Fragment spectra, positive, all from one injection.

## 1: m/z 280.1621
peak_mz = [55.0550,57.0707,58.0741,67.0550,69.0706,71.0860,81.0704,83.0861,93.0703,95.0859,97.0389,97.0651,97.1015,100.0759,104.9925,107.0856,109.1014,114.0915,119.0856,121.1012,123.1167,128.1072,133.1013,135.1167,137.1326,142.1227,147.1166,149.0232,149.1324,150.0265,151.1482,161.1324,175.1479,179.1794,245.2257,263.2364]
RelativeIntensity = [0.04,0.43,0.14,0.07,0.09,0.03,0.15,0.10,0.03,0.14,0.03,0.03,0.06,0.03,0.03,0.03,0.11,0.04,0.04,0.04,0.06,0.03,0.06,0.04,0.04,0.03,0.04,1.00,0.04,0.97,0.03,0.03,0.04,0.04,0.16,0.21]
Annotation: Tentatively Dibutyl phthalate, CCCCOC(=O)c1ccccc1C(=O)OCCCC or a related isomer (C16H22O4, [M+H]+). Likely class: Benzene and substituted derivatives. What was isolated is the M+1 isotope of that ion. Estimated probability 0.52. The spectrum may be mixed. Eluted at 10.3 min. Energy setting: 30.

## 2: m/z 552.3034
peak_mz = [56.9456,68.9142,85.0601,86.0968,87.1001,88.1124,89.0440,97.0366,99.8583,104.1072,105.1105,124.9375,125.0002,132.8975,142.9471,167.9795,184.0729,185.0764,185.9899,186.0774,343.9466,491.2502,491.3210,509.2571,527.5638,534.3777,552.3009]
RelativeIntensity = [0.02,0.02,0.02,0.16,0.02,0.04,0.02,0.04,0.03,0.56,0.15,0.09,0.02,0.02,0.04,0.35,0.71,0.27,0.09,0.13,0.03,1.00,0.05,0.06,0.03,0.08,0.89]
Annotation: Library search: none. No formula scored well. Fragments with one fitting formula: 104.1072 C5H14NO+, 86.0968 C5H12N+. The spectrum may be mixed. Eluted at 10.6 min. Energy setting: 30.

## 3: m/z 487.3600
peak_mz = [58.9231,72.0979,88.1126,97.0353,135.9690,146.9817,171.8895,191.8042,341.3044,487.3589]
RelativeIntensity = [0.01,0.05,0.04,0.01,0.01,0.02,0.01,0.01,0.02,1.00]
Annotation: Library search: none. No formula scored well. Precursor loses C6H10O4 to 341.3044. Fragments with one fitting formula: 88.1126 C5H14N+. Eluted at 10.5 min. Energy setting: 30.

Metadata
Source: Mus musculus
MS platform: Thermo Q Exactive Plus Orbitrap
Strain: N2A Piezo1 knockout cell line
Material: Neuro2A cells
Method: positive ionization, reversed phase lipidomics
Time: 48 hours after transfection
Run details: chromatography: Reversed phase; Agilent InfinityLab Poroshell 120 EC-C18 (100 x 3mm,2.7um)
Dataset: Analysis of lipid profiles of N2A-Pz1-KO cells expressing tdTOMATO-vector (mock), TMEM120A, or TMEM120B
